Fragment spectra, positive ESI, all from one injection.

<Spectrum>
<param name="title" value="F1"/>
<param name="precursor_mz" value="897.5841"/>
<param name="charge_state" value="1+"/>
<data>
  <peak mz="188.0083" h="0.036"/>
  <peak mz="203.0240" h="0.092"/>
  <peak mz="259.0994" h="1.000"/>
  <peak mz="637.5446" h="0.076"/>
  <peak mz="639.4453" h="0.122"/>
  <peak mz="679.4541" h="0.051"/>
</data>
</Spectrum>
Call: Best ion formula, uncertain: C49H86O12P+. This ion alone may not settle the call. Much of the strong signal is not assigned to this ion. Observed at 27.1 min.

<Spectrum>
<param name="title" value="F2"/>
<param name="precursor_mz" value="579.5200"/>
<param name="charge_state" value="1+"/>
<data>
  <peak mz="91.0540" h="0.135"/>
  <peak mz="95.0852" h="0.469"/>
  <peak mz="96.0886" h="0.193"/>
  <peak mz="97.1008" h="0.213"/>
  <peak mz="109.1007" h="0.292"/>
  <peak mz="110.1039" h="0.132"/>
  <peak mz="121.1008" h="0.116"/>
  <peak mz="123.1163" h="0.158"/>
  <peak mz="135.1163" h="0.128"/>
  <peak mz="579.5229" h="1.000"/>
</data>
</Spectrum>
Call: By mass alone: 135.1163 C10H15+, 123.1163 C9H15+, 121.1008 C9H13+, 109.1007 C8H13+, 97.1008 C7H13+, 95.0852 C7H11+, 91.0540 C7H7+. Possible markers: 91.0540 (benzyl or tropylium). No confident formula. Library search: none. Observed at 26.8 min.

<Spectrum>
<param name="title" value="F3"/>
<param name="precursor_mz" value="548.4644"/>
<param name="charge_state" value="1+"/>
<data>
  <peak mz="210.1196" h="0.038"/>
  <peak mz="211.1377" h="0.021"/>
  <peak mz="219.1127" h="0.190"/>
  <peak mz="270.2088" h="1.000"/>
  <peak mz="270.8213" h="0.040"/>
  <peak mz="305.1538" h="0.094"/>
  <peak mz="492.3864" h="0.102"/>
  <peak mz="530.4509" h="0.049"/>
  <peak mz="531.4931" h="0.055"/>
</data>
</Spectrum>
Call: Best ion formula, uncertain: C34H62NO4+. A better scan would help confirm this. Observed at 30.4 min.

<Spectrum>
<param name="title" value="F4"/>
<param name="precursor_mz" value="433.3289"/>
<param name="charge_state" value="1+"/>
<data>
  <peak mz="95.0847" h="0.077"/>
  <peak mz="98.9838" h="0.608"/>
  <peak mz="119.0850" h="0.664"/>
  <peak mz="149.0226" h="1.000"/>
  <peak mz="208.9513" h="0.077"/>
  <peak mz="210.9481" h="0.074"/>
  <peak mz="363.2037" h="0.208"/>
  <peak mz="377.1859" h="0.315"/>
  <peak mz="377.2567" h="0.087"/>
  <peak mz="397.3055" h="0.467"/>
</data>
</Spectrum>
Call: Best ion formula, uncertain: C27H45O4+. A better scan would help confirm this. Observed at 30.2 min.

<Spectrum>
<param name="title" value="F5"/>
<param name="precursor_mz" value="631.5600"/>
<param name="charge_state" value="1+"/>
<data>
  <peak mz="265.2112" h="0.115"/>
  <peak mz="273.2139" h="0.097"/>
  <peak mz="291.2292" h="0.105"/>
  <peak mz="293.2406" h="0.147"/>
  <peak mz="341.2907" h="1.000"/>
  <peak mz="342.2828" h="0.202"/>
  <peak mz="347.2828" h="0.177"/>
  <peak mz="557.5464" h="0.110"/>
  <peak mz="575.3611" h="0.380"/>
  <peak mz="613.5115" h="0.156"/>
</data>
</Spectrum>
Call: Ion formula C41H75O4+; adduct and structure open. A better scan would help confirm this. Much of the strong signal is not assigned to this ion. Observed at 31.6 min.

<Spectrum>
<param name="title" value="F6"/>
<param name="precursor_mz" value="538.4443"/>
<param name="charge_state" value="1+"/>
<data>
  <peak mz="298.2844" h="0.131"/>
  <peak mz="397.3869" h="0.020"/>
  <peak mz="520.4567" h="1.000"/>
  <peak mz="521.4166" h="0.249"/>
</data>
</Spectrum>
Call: Best ion formula, uncertain: C32H60NO5+. A better scan would help confirm this. Much of the strong signal is not assigned to this ion. Observed at 30.0 min.

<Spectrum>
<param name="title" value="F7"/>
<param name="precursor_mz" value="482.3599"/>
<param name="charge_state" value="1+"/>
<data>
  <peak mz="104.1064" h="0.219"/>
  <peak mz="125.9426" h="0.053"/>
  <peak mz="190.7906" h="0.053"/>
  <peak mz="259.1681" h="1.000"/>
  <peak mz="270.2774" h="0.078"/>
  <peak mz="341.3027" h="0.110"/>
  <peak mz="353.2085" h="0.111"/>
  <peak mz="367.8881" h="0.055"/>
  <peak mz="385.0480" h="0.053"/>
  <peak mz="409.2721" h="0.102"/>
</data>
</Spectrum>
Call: Ranked ion formulas (unconfirmed): C31H48NO3+ 0.74. Assuming C31H48NO3+: main product ions: 353.2085 C23H29O3+, 259.1681 C17H23O2+, 104.1064 C5H14NO+. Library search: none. Observed at 24.2 min.

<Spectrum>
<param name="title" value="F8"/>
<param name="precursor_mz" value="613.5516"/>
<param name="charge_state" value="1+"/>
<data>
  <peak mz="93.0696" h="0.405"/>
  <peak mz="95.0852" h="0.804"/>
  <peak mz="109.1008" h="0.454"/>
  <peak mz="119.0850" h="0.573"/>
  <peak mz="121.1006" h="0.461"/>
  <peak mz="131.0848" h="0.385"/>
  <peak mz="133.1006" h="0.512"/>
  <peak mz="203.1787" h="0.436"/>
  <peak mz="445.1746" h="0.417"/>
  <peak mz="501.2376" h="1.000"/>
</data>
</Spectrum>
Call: Best ion formula, uncertain: C41H73O3+. Observed at 27.8 min.
Candidates for C41H72O3 [M+H]+, with the chance of each: CCCCCC=CCC=CCC=CCC=CCCCC(=O)OC(=O)CCCCCCCCCCCCCCCCCCCC (in silico) (0.09); CCCCCC=CCC=CCC=CCC=CCCCC(=O)OCC(=O)CCCCCCCCCCCCCCCCCCC (in silico) (0.03); CCCCCC=CCC=CCC=CCC=CCCCC(=O)OCCCCCCCCCCCCCCCCCCCCC=O (in silico) (0.03); not listed (0.85)

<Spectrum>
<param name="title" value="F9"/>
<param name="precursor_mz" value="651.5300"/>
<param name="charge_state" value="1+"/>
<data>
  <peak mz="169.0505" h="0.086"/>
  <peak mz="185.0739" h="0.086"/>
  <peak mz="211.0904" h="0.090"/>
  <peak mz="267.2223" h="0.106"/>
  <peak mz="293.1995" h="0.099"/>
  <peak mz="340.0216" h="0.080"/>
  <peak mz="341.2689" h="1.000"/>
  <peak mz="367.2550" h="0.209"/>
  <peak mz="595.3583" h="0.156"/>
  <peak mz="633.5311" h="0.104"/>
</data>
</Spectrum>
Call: Ion formula C43H71O4+; adduct and structure open. A better scan would help confirm this. Observed at 27.0 min.

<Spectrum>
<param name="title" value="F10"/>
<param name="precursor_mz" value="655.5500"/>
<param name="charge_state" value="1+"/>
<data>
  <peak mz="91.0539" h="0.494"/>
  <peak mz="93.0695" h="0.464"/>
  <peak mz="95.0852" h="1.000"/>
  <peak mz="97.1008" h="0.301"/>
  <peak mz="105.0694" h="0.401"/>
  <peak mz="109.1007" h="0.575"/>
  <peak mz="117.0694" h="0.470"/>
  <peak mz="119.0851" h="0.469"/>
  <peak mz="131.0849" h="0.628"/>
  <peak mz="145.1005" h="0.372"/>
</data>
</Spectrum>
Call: By mass alone: 131.0849 C10H11+, 119.0851 C9H11+, 117.0694 C9H9+, 109.1007 C8H13+, 105.0694 C8H9+, 95.0852 C7H11+, 93.0695 C7H9+, 91.0539 C7H7+. Possible markers: 91.0539 (benzyl or tropylium). Ranked ion formulas (unconfirmed): C39H75O7+ 0.20. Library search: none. Observed at 26.7 min.

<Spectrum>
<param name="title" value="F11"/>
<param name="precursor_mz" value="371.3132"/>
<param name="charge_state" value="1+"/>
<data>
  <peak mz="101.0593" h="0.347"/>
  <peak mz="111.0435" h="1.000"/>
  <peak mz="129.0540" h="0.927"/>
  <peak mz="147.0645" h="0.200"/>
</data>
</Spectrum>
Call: Main product ions: 129.0540 C6H9O3+, 111.0435 C6H7O2+, 101.0593 C5H9O2+. Likely Di(2-ethylhexyl) adipate, CCCCC(CC)COC(=O)CCCCC(=O)OCC(CC)CCCC (C22H42O4, [M+H]+). Class: Fatty Acyls. Observed at 26.4 min.
Candidates for C22H42O4 [M+H]+, with the chance of each: Di(2-ethylhexyl) adipate, CCCCC(CC)COC(=O)CCCCC(=O)OCC(CC)CCCC (0.76); Dioctyl adipate, CCCCCCCCOC(=O)CCCCC(=O)OCCCCCCCC (0.07); not listed (0.17)

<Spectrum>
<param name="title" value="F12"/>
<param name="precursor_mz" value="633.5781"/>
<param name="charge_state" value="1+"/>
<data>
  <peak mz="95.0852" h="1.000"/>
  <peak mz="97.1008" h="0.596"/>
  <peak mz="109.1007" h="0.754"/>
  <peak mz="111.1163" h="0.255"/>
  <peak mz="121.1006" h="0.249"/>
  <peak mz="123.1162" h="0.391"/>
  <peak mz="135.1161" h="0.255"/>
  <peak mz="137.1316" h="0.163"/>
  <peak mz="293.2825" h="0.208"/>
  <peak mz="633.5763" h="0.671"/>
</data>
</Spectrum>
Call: Fragments: 135.1161 C10H15+, 123.1162 C9H15+, 111.1163 C8H15+, 109.1007 C8H13+, 97.1008 C7H13+, 95.0852 C7H11+. Best ion formula, uncertain: C41H77O4+. Observed at 31.5 min.

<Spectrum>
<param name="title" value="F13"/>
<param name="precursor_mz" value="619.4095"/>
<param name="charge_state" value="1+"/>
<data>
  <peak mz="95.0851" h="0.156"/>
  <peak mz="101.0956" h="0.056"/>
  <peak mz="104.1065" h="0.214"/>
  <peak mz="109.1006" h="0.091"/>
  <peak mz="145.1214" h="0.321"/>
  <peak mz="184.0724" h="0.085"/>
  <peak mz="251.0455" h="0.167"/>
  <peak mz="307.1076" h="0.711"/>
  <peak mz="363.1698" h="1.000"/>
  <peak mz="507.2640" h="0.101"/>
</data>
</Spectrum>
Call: By mass alone: 145.1214 C8H17O2+, 109.1006 C8H13+, 104.1065 C5H14NO+, 101.0956 C6H13O+, 95.0851 C7H11+. Possible markers: 104.1065 (choline). No confident formula. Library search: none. Observed at 30.9 min.

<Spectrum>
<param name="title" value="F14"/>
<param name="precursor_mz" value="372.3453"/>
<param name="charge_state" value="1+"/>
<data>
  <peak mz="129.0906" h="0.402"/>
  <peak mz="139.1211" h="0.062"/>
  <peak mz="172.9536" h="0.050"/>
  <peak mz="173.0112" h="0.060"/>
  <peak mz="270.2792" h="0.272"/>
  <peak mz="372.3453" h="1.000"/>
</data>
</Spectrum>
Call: Ion formula C22H46NO3+; adduct and structure open. Observed at 25.9 min.

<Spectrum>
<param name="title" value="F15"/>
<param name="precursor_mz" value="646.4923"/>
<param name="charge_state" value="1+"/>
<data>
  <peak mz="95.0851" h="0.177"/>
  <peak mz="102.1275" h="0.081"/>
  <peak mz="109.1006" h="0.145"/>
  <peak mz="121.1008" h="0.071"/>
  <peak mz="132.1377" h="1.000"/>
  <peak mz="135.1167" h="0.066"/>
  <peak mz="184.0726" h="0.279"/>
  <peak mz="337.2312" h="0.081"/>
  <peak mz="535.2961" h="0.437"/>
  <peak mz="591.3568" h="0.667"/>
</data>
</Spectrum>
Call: By mass alone: 135.1167 C10H15+, 132.1377 C7H18NO+, 121.1008 C9H13+, 109.1006 C8H13+, 102.1275 C6H16N+, 95.0851 C7H11+. No confident formula. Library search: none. Observed at 32.7 min.

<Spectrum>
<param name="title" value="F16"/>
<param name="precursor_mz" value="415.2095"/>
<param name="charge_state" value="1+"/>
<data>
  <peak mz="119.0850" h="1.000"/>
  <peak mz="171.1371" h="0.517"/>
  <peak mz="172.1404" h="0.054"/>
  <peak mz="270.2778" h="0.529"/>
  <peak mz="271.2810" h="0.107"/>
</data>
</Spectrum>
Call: By mass alone: 171.1371 C10H19O2+, 119.0850 C9H11+. No confident formula. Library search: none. Observed at 30.1 min.

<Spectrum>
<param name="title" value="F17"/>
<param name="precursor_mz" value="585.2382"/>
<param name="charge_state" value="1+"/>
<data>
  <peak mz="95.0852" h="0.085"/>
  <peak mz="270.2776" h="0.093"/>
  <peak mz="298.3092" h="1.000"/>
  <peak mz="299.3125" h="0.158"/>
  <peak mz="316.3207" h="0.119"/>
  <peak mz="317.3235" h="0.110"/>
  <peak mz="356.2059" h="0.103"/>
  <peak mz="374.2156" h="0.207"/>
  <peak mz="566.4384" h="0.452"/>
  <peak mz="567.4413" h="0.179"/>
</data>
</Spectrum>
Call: By mass alone: 95.0852 C7H11+. No confident formula. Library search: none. Observed at 30.5 min.

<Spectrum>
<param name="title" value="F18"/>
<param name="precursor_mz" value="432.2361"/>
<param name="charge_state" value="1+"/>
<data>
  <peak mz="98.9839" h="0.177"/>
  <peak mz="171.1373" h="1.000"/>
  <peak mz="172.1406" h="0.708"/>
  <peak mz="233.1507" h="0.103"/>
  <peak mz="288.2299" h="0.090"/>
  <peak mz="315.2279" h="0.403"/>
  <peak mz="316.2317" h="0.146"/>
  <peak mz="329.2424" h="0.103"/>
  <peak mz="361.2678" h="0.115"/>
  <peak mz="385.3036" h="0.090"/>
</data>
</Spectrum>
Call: By mass alone: 171.1373 C10H19O2+. No confident formula. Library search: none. Observed at 22.9 min.

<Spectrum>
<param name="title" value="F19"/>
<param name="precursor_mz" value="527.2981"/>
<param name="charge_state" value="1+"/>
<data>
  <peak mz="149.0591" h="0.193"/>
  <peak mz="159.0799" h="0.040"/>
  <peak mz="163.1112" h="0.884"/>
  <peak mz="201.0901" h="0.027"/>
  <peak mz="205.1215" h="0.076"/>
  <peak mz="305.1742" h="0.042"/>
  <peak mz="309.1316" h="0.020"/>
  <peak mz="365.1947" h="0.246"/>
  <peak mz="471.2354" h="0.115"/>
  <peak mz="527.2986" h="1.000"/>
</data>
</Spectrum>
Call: Losses from the precursor: C4H8 to 471.2354. Fragment formulas: 365.1947 C20H29O6+, 163.1112 C11H15O+. C31H43O7+; most likely C31H42O7 as [M+H]+. No structure assigned. Observed at 27.6 min.
Candidates, with the chance of each: CC(C)(C)c1cc(CCC(=O)OCC2(COC(=O)CCc3ccc(O)c(C(C)(C)C)c3)COC2)ccc1O as [M+H]+ (in silico) (0.17); CC(C)(C)c1cc(CCC(=O)OCC(CO)(CO)COC(=O)CCc2ccc(O)c(C(C)(C)C)c2)ccc1O as [M+H-H2O]+ (0.10); not listed (0.73)

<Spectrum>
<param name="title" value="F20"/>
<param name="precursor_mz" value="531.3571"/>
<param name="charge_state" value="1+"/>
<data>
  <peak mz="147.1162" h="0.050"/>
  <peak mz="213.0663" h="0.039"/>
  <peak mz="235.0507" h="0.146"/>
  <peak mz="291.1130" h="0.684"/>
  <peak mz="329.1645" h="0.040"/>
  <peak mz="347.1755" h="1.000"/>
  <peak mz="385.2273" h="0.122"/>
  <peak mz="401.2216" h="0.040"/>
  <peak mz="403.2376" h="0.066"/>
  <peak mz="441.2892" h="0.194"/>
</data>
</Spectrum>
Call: Main product ions: 347.1755 C20H28O3P+, 291.1130 C16H20O3P+, 235.0507 C12H12O3P+. C32H52O4P+; most likely C32H51O4P as [M+H]+. No structure assigned. Class: Benzene and substituted derivatives. Observed at 28.4 min.
Candidates for C32H51O4P [M+H]+, with the chance of each: CC(C)(C)c1ccc(OP(OCCCCO)Oc2ccc(C(C)(C)C)cc2C(C)(C)C)c(C(C)(C)C)c1 (in silico) (0.15); not listed (0.85)

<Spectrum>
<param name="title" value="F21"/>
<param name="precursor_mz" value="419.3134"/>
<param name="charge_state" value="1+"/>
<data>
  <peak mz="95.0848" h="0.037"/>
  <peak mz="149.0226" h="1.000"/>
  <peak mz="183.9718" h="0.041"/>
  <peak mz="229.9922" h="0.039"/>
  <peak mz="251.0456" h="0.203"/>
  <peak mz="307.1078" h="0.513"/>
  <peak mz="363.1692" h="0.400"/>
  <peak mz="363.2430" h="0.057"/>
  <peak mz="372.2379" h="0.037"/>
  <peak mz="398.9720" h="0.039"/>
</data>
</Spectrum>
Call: C26H43O4+; most likely C26H42O4 as [M+H]+. No structure assigned. Much of the strong signal is not assigned to this ion. Observed at 28.4 min.

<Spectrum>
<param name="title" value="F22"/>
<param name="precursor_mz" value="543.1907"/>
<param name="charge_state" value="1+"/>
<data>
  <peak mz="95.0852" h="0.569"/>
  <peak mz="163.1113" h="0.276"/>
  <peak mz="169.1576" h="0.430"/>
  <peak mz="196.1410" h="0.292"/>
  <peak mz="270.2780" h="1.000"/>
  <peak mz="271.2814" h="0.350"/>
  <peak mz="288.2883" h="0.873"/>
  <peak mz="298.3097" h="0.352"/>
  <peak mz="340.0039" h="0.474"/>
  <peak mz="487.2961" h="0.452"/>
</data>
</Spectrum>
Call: By mass alone: 163.1113 C11H15O+, 95.0852 C7H11+. No confident formula. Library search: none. Observed at 23.8 min.

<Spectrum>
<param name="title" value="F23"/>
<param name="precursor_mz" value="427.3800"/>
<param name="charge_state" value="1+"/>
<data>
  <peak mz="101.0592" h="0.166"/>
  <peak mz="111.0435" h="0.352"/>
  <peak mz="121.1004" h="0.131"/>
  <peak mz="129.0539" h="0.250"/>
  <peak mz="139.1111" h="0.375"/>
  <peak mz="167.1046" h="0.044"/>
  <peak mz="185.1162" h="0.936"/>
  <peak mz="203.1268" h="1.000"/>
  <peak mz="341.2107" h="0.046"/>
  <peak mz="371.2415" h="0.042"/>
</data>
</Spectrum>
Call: By mass alone: 139.1111 C9H15O+, 129.0539 C6H9O3+, 121.1004 C9H13+, 111.0435 C6H7O2+, 101.0592 C5H9O2+. No confident formula. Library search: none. Observed at 32.7 min.

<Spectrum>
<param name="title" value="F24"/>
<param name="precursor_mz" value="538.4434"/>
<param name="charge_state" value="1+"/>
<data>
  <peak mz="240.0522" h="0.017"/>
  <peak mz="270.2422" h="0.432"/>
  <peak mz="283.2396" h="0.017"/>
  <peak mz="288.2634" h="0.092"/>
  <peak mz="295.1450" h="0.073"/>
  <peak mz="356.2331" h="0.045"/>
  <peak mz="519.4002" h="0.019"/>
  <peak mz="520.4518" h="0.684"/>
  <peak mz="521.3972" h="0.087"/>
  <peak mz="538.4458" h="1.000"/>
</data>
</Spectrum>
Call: Best ion formula, uncertain: C32H60NO5+. A better scan would help confirm this. Observed at 26.6 min.

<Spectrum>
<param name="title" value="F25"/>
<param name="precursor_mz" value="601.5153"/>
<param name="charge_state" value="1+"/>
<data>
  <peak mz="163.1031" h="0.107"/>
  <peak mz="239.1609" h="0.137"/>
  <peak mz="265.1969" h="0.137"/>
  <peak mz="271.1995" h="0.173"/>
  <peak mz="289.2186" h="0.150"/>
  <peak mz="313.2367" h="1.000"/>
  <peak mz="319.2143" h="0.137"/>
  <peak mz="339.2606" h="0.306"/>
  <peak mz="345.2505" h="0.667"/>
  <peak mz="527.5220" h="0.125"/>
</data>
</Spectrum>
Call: Ion formula C39H69O4+; adduct and structure open. A better scan would help confirm this. Observed at 25.4 min.

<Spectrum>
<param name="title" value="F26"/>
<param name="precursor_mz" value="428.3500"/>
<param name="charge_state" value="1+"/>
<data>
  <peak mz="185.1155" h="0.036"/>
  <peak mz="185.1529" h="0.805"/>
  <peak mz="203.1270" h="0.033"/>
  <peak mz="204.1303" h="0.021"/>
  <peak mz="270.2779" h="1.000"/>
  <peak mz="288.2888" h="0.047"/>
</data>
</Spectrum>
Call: Best ion formula, uncertain: C28H46NO2+. A better scan would help confirm this. Observed at 32.7 min.

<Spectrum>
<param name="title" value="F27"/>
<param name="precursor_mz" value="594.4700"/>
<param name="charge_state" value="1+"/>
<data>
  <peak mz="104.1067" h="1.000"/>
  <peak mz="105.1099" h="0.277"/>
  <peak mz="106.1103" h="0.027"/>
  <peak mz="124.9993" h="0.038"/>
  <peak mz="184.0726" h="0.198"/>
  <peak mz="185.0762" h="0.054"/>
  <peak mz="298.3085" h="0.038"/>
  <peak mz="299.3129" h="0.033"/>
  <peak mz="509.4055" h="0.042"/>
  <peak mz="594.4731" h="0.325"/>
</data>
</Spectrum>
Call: Best ion formula, uncertain: C35H64NO6+. A better scan would help confirm this. Observed at 30.8 min.

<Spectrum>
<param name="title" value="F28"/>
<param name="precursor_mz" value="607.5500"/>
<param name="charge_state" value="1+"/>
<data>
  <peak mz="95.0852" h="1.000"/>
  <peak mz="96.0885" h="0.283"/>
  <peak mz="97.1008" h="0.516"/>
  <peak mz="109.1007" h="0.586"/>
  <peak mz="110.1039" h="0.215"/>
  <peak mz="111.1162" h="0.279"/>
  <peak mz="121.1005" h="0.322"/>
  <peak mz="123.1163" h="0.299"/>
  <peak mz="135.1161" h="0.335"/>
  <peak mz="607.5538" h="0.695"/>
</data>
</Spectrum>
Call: By mass alone: 135.1161 C10H15+, 123.1163 C9H15+, 121.1005 C9H13+, 111.1162 C8H15+, 109.1007 C8H13+, 97.1008 C7H13+, 95.0852 C7H11+. No confident formula. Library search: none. Observed at 29.6 min.

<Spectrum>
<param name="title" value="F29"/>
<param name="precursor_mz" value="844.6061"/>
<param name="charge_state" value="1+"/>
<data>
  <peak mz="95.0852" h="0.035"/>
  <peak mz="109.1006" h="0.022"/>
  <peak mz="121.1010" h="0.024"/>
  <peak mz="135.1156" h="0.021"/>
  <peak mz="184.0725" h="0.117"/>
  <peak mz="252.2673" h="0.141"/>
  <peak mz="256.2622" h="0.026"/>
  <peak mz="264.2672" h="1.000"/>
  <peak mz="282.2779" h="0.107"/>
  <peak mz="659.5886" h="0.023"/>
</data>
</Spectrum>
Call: A weak lead: Hex2Cer 34:1;O2, C46H87NO13, [M+H-H2O]+. A better scan would help confirm this. Observed at 33.3 min.

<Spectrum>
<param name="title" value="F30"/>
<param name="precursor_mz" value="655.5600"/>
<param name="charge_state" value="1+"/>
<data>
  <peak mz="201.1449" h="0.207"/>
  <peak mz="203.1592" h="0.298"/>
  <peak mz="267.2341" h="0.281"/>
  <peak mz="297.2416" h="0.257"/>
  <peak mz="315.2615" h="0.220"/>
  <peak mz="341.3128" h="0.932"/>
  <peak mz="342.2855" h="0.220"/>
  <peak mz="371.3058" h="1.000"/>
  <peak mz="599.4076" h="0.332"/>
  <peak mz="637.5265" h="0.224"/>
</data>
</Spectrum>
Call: Ion formula C43H75O4+; adduct and structure open. A better scan would help confirm this. Much of the strong signal is not assigned to this ion. Observed at 27.8 min.

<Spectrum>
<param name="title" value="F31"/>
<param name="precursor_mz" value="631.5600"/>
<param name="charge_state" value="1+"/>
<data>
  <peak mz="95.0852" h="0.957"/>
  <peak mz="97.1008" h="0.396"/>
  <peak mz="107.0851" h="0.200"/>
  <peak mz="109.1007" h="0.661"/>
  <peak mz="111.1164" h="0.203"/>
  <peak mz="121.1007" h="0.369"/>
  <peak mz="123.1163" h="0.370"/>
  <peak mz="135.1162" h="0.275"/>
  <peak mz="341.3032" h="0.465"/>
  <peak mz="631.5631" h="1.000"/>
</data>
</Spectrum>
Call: Fragment formulas: 341.3032 C21H41O3+, 109.1007 C8H13+, 97.1008 C7H13+, 95.0852 C7H11+. C41H75O4+; most likely C41H76O5 as [M+H-H2O]+. No structure assigned. Class: Glycerolipids. Observed at 30.4 min.

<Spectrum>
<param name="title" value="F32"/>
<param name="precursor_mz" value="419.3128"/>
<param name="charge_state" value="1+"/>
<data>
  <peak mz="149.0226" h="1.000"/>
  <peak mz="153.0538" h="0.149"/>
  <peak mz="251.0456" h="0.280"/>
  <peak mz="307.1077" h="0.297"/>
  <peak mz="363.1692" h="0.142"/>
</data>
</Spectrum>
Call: Main product ions: 153.0538 C8H9O3+, 149.0226 C8H5O3+. Best ion formula, uncertain: C26H43O4+. Class: Benzene and substituted derivatives. Observed at 30.6 min.

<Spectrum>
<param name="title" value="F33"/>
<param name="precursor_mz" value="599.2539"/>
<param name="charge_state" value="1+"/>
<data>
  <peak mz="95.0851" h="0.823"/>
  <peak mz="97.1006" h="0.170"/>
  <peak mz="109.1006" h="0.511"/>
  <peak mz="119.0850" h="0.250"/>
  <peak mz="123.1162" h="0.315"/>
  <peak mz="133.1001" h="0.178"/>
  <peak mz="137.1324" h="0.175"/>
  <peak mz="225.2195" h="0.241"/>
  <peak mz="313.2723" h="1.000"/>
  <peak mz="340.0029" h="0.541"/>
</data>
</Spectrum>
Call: By mass alone: 137.1324 C10H17+, 133.1001 C10H13+, 123.1162 C9H15+, 119.0850 C9H11+, 109.1006 C8H13+, 97.1006 C7H13+, 95.0851 C7H11+. No confident formula. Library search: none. Observed at 30.5 min.

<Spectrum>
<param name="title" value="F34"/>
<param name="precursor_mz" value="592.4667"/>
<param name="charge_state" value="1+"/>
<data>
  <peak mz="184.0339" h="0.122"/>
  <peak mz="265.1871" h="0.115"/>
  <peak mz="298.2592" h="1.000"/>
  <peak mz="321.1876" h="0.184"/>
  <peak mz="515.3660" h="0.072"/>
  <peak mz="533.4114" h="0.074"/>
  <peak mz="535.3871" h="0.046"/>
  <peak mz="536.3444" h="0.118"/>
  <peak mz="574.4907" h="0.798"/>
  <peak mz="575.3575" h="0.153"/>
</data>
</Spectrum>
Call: Ion formula C32H67NO6P+; adduct and structure open. A better scan would help confirm this. Observed at 30.5 min.

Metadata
Source: Homo sapiens
Mass spectrometer: LTQ Orbitrap Velos
Preparation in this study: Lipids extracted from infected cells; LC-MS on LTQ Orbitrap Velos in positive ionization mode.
Run details: dose: MOI 5; time: 72 h post-infection; strain: 2B4; treatment: icSARS-CoV infection; method: lipidomics, positive ionization, LTQ Orbitrap Velos; material: cells
Study: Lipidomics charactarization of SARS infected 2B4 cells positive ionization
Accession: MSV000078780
